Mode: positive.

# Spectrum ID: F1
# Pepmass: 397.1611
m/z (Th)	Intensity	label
70.066	52	C4H8N+
72.082	297	C4H10N+
84.081	179	C5H10N+
85.029	12
86.061	40	C4H8NO+
114.103	33
115.087	24
117.034	10
123.045	28
130.087	37
131.018	45
135.044	58	C8H7O2+
137.060	31
145.028	76	C9H5O2+
147.033	10
147.044	30
149.029	151
163.039	999	C9H7O3+
179.070	73	C10H11O3+
218.103	187	C9H16NO5+
234.113	62	C13H16NO3+
235.128	95
236.128	23
263.139	26
295.177	10
397.159	519	precursor
ID: Tentative composition C18H25N2O8+. CE 27.5.

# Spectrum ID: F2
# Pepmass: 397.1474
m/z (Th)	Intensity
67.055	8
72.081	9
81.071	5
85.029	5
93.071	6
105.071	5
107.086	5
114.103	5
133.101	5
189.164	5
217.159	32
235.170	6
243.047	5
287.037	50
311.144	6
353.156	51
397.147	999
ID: Small ions: 107.086 C8H11+, 105.071 C8H9+, 93.071 C7H9+, 72.081 C4H10N+, 67.055 C5H7+. CE 27.5.

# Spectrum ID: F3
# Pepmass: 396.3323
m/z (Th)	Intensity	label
57.071	173	C4H9+
71.086	152	C5H11+
85.102	159	C6H13+
89.060	999	C4H9O2+
107.071	11
133.086	381	C6H13O3+
151.097	22
177.112	40	C8H17O4+
195.124	11
239.149	680	C10H23O6+
260.744	11
352.953	12
376.097	11
379.306	629	C20H43O6+
396.331	36	precursor
ID: Tentatively 2-[2-[2-[2-(2-decoxyethoxy)ethoxy]ethoxy]ethoxy]ethanol, CCCCCCCCCCOCCOCCOCCOCCOCCO or a related isomer (C20H42O6, [M+NH4]+). Likely class: Organooxygen compounds. CE 27.5.
Structure candidates for C20H42O6 [M+NH4]+, most likely first: 0.51 2-[2-[2-[2-(2-decoxyethoxy)ethoxy]ethoxy]ethoxy]ethanol, CCCCCCCCCCOCCOCCOCCOCCOCCO; 0.06 CCCCC(C)CCCCOCCOCCOCCOCCOCCO; 0.05 CCCCCCC(C)CCOCCOCCOCCOCCOCCO; 0.04 CC(C)CCCCCCCOCCOCCOCCOCCOCCO; 0.04 CCCCCC(C)CCCOCCOCCOCCOCCOCCO; 0.30 none of these

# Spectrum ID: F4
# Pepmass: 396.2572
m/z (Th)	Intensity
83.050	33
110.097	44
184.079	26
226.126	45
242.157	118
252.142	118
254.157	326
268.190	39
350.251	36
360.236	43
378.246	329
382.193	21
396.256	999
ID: Neutral losses: H2O to 378.246, 2 H2O to 360.236. Candidate ion formulas, none certain: C22H38NO3S+ 0.87. The first would be C22H37NO3S as [M+H]+. If C22H38NO3S+: fragments: 378.246 C22H36NO2S+, 360.236 C22H34NOS+, 254.157 C14H24NOS+, 252.142 C14H22NOS+, 242.157 C13H24NOS+, 226.126 C12H20NOS+, 184.079 C9H14NOS+, 110.097 C7H12N+, 83.050 C5H7O+. CE 27.5.

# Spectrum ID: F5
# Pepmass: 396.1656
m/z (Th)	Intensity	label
72.082	26
85.029	12
145.028	19
163.039	815	C9H7O3+
234.112	999	C13H16NO3+
396.165	783	precursor
ID: Tentative composition C19H26NO8+. CE 27.5.

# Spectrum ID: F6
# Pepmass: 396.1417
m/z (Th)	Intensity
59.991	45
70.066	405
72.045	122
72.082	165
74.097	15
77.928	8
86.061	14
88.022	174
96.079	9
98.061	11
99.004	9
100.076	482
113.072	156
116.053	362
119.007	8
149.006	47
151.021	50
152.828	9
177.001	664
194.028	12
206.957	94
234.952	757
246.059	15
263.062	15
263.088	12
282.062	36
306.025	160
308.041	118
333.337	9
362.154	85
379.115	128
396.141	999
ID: Neutral losses: NH3 to 379.115, H2S to 362.154. Small ions: 113.072 C5H9N2O+, 100.076 C5H10NO+. Candidate ion formulas, none certain: C18H26N3O3S2+ 0.22. CE 27.5.

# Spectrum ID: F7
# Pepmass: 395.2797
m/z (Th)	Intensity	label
57.034	50	C3H5O+
67.055	157	C5H7+
71.086	678	C5H11+
79.055	168	C6H7+
81.071	156	C6H9+
91.055	178	C7H7+
93.070	199	C7H9+
95.086	80	C7H11+
97.065	99	C6H9O+
99.081	347	C6H11O+
105.070	191	C8H9+
107.086	72	C8H11+
109.102	56	C8H13+
117.070	93	C9H9+
119.086	190	C9H11+
121.101	124	C9H13+
129.070	84	C10H9+
131.086	200	C10H11+
133.101	78	C10H13+
145.102	187	C11H13+
147.117	59	C11H15+
151.112	86	C10H15O+
159.117	62	C12H15+
161.133	46	C12H17+
171.117	456	C13H15+
185.133	47	C14H17+
187.149	125	C14H19+
189.127	81	C13H17O+
201.164	82	C15H21+
205.159	113	C14H21O+
219.175	125	C15H23O+
267.211	69	C20H27+
285.221	123	C20H29O+
303.231	124	C20H31O2+
377.269	999	C23H37O4+
395.276	48	precursor
ID: Ion C23H39O5+, likely [M+H]+ of C23H38O5; structure open. CE 27.5.

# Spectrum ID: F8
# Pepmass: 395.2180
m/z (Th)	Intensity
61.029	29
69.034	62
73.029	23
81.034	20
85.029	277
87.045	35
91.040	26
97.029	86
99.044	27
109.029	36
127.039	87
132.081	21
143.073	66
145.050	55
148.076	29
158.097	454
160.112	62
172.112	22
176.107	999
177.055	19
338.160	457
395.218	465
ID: Candidate ion formulas, none certain: C20H31N2O6+ 0.65. The first would be C20H30N2O6 as [M+H]+. If C20H31N2O6+: assigned ions: 338.160 C17H24NO6+, 176.107 C11H14NO+, 160.112 C11H14N+, 158.097 C11H12N+, 145.050 C6H9O4+, 127.039 C6H7O3+, 97.029 C5H5O2+, 85.029 C4H5O2+, 69.034 C4H5O+. CE 27.5.

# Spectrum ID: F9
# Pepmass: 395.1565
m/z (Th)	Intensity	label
72.081	12
85.076	9
103.054	7
147.044	24	C9H7O2+
175.064	8
177.054	14
189.018	8
189.056	10
199.062	9
202.087	14
203.094	34
204.102	12
232.096	60	C11H12N4O2+•
244.108	40	C13H14N3O2+
245.117	12
246.112	487	C14H16NO3+
256.097	100	C15H14NO3+
263.140	80	C14H19N2O3+
272.091	13
274.107	230	C15H16NO4+
276.086	59	C14H14NO5+
288.134	143	C15H18N3O3+
291.133	79
298.118	13
300.086	27
305.160	49	C15H21N4O3+
314.114	35	C16H16N3O4+
316.129	125	C16H18N3O4+
318.098	112	C16H16NO6+
332.125	32	C16H18N3O5+
333.155	102	C16H21N4O4+
336.108	163	C16H18NO7+
353.135	13
360.122	13
378.129	70	C17H20N3O7+
395.157	999	precursor
ID: Ion C17H23N4O7+, likely [M+H]+ of C17H22N4O7; structure open. CE 27.5.

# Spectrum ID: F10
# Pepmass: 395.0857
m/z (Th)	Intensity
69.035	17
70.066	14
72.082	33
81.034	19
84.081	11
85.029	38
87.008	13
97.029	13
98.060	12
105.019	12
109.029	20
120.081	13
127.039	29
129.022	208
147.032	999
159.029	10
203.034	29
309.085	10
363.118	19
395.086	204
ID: Candidate ion formulas, none certain: C14H20ClN2O9+ 0.24; C13H20N2O10P+ 0.15. CE 27.5.

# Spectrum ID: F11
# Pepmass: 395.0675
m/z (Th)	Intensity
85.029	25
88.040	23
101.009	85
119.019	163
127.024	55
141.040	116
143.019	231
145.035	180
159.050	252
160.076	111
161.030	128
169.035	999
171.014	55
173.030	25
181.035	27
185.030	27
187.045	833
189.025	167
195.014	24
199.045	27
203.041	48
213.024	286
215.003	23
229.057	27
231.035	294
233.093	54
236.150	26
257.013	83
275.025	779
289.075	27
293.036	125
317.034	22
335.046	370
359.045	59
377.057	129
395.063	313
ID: Neutral losses: H2O to 377.057, C2H4O2 to 335.046. Small ions: 160.076 C10H10NO+. CE 27.5.

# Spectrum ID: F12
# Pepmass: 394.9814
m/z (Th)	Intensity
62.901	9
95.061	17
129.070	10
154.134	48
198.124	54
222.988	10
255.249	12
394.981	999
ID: Small ions: 154.134 C8H16N3+, 95.061 C5H7N2+. CE 27.5.

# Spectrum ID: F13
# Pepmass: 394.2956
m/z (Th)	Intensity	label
67.055	46	C5H7+
69.071	45	C5H9+
81.071	95	C6H9+
95.086	82	C7H11+
100.076	42	C5H10NO+
107.086	44	C8H11+
111.081	80	C7H11O+
212.238	44	C14H30N+
238.174	41
376.283	246
394.297	999	precursor
ID: Tentative composition C23H40NO4+. CE 27.5.

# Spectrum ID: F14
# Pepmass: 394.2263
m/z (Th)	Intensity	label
67.055	153	C5H7+
70.066	158	C4H8N+
72.082	223	C4H10N+
79.055	164	C6H7+
81.071	999	C6H9+
85.029	140	C4H5O2+
93.070	357	C7H9+
95.086	293	C7H11+
97.065	144	C6H9O+
105.070	227	C8H9+
107.086	499	C8H11+
109.065	368	C7H9O+
109.102	490	C8H13+
111.081	185	C7H11O+
119.086	264	C9H11+
121.101	356	C9H13+
132.012	141	C4H6NO2S+
133.101	215	C10H13+
135.117	249	C10H15+
137.096	146	C9H13O+
145.101	295	C11H13+
151.076	785	C9H11O2+
151.112	145	C10H15O+
159.117	212	C12H15+
161.060	210	C10H9O2+
197.081	464	C10H13O4+
201.164	298	C15H21+
215.092	195	C10H15O5+
219.174	346	C15H23O+
237.185	424	C15H25O2+
255.113	739
289.100	167
340.194	941	C18H30NO3S+
358.205	836	C18H32NO4S+
376.133	602
376.214	303
ID: Tentative composition C18H36NO6S+. CE 27.5.

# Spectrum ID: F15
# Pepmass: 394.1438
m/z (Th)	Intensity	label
70.066	39	C4H8N+
72.082	67	C4H10N+
86.097	31	C5H12N+
88.040	70	C3H6NO2+
108.081	48	C7H10N+
120.012	84	C3H6NO2S+
120.081	40	C8H10N+
136.076	73	C8H10NO+
138.055	56	C7H8NO2+
154.032	35	C7H8NOS+
161.071	66	C9H9N2O+
170.027	36	C7H8NO2S+
195.059	133	C9H11N2OS+
227.082	45	C13H11N2O2+
227.118	227	C14H15N2O+
228.103	86
240.089	34
241.064	161	C10H13N2O3S+
241.097	49	C14H13N2O2+
242.105	43
243.112	105	C14H15N2O2+
245.129	64	C14H17N2O2+
255.113	390	C15H15N2O2+
257.130	32	C15H17N2O2+
261.106	37	C14H17N2OS+
262.090	130	C14H16NO2S+
273.123	409	C15H17N2O3+
287.085	60	C15H15N2O2S+
289.100	152	C15H17N2O2S+
305.095	51
307.112	31	C15H19N2O3S+
315.117	35	C17H19N2O2S+
331.111	35	C17H19N2O3S+
349.121	45	C17H21N2O4S+
376.132	246	C18H22N3O4S+
394.143	999	precursor
ID: Ion C18H24N3O5S+, likely [M+H]+ of C18H23N3O5S; structure open. CE 27.5.

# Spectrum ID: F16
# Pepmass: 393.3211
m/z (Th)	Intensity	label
51.979	37
57.071	465	C4H9+
71.086	352	C5H11+
83.086	47	C6H11+
85.102	283	C6H13+
89.060	999
98.985	60
133.086	380
155.011	292
177.112	63
239.149	347	C10H23O6+
243.232	43	C15H31O2+
243.791	39
261.293	47
349.293	41
393.319	318	precursor
ID: Tentatively 2-[2-[2-[2-(2-undecoxyethoxy)ethoxy]ethoxy]ethoxy]ethanol, CCCCCCCCCCCOCCOCCOCCOCCOCCO or a related isomer (C21H44O6, [M+H]+). Likely class: Organooxygen compounds. CE 27.5.
Structure candidates for C21H44O6 [M+H]+, most likely first: 0.69 2-[2-[2-[2-(2-undecoxyethoxy)ethoxy]ethoxy]ethoxy]ethanol, CCCCCCCCCCCOCCOCCOCCOCCOCCO; 0.31 none of these

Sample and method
Organism listed for the study: Selaginella moellendorffii
Acquired on: Q Exactive
Title: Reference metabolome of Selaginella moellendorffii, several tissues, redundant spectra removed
